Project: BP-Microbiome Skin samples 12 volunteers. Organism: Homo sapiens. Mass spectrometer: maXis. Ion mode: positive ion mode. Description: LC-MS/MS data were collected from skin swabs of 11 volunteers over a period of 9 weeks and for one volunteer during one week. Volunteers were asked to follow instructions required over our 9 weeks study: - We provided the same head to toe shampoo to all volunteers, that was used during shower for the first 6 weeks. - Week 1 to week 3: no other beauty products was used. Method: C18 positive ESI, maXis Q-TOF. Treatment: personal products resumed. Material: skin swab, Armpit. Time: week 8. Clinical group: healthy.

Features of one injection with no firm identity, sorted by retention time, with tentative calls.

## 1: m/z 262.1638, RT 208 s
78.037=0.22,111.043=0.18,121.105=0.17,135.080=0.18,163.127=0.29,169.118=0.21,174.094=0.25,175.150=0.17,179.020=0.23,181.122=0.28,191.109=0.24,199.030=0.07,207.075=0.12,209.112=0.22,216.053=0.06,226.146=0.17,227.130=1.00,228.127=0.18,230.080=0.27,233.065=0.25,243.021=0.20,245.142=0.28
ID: Tentative composition C12H24NO5+. A better scan would help confirm this. Much of the strong signal is not assigned to this ion.

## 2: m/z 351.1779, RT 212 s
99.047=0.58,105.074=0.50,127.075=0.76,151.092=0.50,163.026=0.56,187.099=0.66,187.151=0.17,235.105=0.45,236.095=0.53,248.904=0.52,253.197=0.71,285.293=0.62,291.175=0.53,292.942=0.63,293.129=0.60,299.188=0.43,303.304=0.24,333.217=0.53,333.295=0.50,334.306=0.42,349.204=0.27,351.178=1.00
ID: Tentative composition C17H28NaO6+. The call may need more than this one scan. Much of the strong signal is not assigned to this ion.

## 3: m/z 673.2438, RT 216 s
151.037=0.21 C6H8NaO3+,169.048=0.13 C6H10NaO4+,175.113=0.17 C12H15O+,181.048=1.00,182.062=0.18,193.102=0.16 C15H13+,197.145=0.14,199.058=0.15,218.091=0.13,223.075=0.16,245.148=0.13,313.095=0.25,326.113=0.16,329.132=0.16,331.148=0.14,334.081=0.18,343.097=0.19,389.087=0.14,392.766=0.16,393.160=0.19 C13H29O13+,399.249=0.21,410.030=0.13,430.256=0.14,441.156=0.17,442.527=0.13,459.144=0.18 C18H28NaO12+,481.086=0.15,502.144=0.13,549.961=0.13,552.304=0.17,558.135=0.20,564.659=0.15,615.126=0.15,617.278=0.22,629.208=0.15,669.408=0.15
ID: Tentative composition C32H42NaO14+. A better scan would help confirm this.

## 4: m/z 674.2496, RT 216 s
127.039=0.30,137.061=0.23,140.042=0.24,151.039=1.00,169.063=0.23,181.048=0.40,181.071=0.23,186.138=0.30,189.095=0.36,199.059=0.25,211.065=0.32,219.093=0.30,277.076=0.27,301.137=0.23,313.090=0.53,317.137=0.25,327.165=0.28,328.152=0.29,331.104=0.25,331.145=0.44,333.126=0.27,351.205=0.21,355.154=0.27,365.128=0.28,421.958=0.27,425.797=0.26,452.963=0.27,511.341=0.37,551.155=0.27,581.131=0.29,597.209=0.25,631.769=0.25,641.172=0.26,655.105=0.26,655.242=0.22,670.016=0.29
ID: Tentative composition C32H42NaO14+. The selected precursor is its M+1 isotope peak.

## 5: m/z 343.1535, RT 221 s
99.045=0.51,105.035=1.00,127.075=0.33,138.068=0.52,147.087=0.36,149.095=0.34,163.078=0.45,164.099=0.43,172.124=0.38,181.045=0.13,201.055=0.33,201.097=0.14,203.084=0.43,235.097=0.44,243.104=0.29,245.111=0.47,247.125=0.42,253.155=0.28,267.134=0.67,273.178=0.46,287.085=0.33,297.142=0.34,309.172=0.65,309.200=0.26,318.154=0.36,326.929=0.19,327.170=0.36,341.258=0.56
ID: Tentative composition C20H23O5+. A better scan would help confirm this. Much of the strong signal is not assigned to this ion.

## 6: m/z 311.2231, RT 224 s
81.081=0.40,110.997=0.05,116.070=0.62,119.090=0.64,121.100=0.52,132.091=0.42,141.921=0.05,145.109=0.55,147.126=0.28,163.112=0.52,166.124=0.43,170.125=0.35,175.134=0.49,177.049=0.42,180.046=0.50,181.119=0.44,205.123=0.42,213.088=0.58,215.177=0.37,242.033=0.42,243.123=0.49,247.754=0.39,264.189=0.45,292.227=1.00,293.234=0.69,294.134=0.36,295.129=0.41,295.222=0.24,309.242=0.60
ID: Tentative composition C18H31O4+. A better scan would help confirm this. Much of the strong signal is not assigned to this ion.

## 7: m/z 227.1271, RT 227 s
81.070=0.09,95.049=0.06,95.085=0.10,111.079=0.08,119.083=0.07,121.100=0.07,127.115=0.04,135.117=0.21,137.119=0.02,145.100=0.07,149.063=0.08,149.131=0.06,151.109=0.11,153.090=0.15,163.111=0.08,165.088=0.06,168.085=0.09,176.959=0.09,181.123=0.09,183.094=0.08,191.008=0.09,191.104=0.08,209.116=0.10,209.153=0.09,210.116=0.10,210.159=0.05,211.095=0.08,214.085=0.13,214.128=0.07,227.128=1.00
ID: Composition C12H19O4+; not identified further.

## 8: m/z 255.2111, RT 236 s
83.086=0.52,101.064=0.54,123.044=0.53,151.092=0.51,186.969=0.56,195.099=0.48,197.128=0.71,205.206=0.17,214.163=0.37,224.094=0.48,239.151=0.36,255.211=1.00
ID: Tentative composition C19H27+. This ion alone may not settle the call. Much of the strong signal is not assigned to this ion.

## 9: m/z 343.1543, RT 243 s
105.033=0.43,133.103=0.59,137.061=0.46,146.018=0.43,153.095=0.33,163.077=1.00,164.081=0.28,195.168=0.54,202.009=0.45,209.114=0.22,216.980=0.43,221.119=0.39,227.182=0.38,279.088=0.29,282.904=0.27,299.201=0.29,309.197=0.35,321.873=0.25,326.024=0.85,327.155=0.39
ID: Tentative composition C20H23O5+. A better scan would help confirm this. Much of the strong signal is not assigned to this ion.

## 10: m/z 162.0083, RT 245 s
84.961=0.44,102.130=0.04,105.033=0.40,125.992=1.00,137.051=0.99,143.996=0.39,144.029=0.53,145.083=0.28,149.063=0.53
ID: Likely inorganic or metal-containing ion. A better scan would help confirm this.

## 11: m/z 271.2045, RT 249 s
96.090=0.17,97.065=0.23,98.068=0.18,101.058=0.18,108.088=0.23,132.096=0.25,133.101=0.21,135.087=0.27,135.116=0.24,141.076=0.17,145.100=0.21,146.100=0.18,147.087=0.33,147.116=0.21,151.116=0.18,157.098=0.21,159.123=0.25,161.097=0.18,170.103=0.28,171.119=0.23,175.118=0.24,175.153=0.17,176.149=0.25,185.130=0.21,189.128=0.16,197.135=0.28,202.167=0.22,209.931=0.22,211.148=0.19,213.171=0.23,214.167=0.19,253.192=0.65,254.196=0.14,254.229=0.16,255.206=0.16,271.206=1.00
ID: Composition C19H27O+; not identified further. A better scan would help confirm this. Much of the strong signal is not assigned to this ion.

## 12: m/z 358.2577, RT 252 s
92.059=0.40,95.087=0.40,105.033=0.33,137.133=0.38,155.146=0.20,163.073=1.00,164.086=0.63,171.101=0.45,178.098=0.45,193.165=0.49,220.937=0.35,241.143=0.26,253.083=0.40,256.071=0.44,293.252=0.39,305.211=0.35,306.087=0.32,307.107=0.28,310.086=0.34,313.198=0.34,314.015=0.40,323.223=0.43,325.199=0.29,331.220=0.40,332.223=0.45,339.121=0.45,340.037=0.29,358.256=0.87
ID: Tentative composition C19H36NO5+. The call may need more than this one scan. Much of the strong signal is not assigned to this ion.

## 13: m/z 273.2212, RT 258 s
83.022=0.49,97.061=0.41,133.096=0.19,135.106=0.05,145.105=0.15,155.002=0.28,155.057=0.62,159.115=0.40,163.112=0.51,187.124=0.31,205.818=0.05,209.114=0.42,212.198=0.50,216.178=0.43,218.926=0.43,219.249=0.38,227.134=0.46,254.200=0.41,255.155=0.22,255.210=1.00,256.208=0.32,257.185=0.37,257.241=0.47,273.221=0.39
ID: Composition C19H29O+; not identified further. Much of the strong signal is not assigned to this ion.

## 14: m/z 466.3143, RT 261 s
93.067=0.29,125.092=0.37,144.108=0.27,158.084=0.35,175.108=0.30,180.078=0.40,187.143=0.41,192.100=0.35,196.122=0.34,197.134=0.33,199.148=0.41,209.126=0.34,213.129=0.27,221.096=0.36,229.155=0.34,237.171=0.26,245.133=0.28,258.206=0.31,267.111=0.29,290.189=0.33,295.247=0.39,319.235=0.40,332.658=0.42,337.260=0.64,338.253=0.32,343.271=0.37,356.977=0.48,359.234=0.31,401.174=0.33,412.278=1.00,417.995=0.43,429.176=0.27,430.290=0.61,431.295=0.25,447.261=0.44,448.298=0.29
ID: Composition C26H44NO6+; not identified further. A better scan would help confirm this.

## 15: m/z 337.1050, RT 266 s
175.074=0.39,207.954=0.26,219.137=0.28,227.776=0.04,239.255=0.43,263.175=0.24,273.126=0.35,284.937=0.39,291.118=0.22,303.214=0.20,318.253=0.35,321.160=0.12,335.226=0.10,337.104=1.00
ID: Tentative composition C18H18NaO5+. This ion alone may not settle the call. Much of the strong signal is not assigned to this ion.

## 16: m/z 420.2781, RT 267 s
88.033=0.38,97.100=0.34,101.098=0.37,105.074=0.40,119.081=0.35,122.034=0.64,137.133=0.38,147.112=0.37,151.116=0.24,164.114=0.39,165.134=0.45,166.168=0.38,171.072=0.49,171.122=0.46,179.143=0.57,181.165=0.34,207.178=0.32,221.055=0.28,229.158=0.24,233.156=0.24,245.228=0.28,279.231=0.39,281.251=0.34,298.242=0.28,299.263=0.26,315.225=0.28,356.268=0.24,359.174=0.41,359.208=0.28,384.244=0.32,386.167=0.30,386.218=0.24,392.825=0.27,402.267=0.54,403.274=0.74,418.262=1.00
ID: Mass differences fit H2O to 402.267. By mass alone: 137.133 C10H17+, 97.100 C7H13+.
